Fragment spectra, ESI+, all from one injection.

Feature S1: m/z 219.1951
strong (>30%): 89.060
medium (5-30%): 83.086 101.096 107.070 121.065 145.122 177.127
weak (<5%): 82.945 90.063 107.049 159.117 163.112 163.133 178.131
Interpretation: Small ions: 107.070 C4H11O3+, 89.060 C4H9O2+. Often a marker: 89.060 (polyethylene glycol unit); isomers are possible. Eluted at 594 s.

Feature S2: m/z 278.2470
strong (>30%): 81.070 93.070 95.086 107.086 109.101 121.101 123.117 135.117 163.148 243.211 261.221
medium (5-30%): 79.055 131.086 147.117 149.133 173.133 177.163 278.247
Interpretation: Small ions: 163.148 C12H19+, 149.133 C11H17+, 147.117 C11H15+, 135.117 C10H15+, 123.117 C9H15+, 121.101 C9H13+, 109.101 C8H13+, 107.086 C8H11+, 95.086 C7H11+, 93.070 C7H9+, 81.070 C6H9+, 79.055 C6H7+. Eluted at 591 s.

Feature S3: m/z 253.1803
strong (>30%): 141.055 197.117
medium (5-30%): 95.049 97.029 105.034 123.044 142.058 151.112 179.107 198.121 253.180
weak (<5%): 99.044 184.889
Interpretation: Unassigned. Eluted at 593 s.

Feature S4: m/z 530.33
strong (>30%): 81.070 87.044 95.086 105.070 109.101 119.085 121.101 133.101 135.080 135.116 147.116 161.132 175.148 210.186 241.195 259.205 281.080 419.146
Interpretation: Small ions: 161.132 C12H17+, 147.116 C11H15+, 135.116 C10H15+, 133.101 C10H13+, 121.101 C9H13+, 119.085 C9H11+, 109.101 C8H13+, 105.070 C8H9+, 95.086 C7H11+, 87.044 C4H7O2+, 81.070 C6H9+. Eluted at 592 s.

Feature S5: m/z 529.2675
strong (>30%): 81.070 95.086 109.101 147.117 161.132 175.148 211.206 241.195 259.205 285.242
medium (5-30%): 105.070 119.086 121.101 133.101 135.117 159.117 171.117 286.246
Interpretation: Small ions: 171.117 C13H15+, 161.132 C12H17+, 159.117 C12H15+, 147.117 C11H15+, 135.117 C10H15+, 133.101 C10H13+, 121.101 C9H13+, 119.086 C9H11+, 109.101 C8H13+, 105.070 C8H9+, 95.086 C7H11+, 81.070 C6H9+. Eluted at 590 s.

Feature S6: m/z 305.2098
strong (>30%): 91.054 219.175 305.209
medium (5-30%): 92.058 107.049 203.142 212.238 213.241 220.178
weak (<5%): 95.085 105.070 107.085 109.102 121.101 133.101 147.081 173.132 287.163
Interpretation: Small ions: 95.085 C7H11+, 91.054 C7H7+. Often a marker: 91.054 (benzyl or tropylium); isomers are possible. Eluted at 593 s.

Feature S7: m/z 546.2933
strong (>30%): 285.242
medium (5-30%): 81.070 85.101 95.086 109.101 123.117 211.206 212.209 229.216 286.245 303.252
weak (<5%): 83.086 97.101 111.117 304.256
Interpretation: Small ions: 123.117 C9H15+, 109.101 C8H13+, 95.086 C7H11+, 85.101 C6H13+, 81.070 C6H9+. Eluted at 589 s.

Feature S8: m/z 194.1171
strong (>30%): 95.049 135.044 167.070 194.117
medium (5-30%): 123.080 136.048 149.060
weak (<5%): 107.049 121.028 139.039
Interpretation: No annotation. Eluted at 588 s.

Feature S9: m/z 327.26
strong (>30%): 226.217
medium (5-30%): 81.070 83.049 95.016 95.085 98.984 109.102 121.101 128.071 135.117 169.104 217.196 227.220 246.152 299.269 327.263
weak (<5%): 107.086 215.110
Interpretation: Small ions: 121.101 C9H13+, 109.102 C8H13+, 95.085 C7H11+, 81.070 C6H9+. Eluted at 592 s.

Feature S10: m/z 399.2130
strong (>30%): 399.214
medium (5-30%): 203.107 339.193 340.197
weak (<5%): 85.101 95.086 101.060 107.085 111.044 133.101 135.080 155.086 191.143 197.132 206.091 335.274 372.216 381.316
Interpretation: Small ions: 155.086 C12H11+, 133.101 C10H13+, 107.085 C8H11+, 95.086 C7H11+, 85.101 C6H13+. Eluted at 588 s.

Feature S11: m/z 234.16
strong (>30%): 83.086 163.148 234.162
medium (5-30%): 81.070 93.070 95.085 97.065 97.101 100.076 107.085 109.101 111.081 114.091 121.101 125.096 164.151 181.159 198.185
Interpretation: Small ions: 163.148 C12H19+, 121.101 C9H13+, 109.101 C8H13+, 107.085 C8H11+, 97.101 C7H13+, 95.085 C7H11+, 93.070 C7H9+, 83.086 C6H11+, 81.070 C6H9+. Eluted at 589 s.

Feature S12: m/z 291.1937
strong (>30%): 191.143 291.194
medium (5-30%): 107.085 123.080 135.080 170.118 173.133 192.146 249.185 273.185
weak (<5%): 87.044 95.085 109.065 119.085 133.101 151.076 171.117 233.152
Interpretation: Small ions: 107.085 C8H11+. Eluted at 592 s.

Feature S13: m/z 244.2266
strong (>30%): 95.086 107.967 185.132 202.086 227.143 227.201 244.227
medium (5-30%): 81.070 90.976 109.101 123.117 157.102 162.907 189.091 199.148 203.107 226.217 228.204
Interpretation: No annotation. Eluted at 589 s.

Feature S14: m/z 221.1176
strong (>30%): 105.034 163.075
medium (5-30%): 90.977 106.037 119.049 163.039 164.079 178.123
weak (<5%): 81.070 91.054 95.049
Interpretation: Unassigned. Eluted at 590 s.

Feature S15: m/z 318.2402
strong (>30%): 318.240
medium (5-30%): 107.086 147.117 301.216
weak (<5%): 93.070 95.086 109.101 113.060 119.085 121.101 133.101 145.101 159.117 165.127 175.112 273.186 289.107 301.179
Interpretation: Small ions: 121.101 C9H13+, 109.101 C8H13+, 107.086 C8H11+, 95.086 C7H11+, 93.070 C7H9+. Eluted at 591 s.

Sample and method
Source given for the study: environmental samples
MS platform: Q Exactive
Preparation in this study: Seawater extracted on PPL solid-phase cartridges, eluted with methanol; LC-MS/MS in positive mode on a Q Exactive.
Run details: material: seawater dissolved organic matter; extract: PPL solid-phase extraction; method: positive mode
Dataset: Marine DOM Hawaii K-Bay Survey
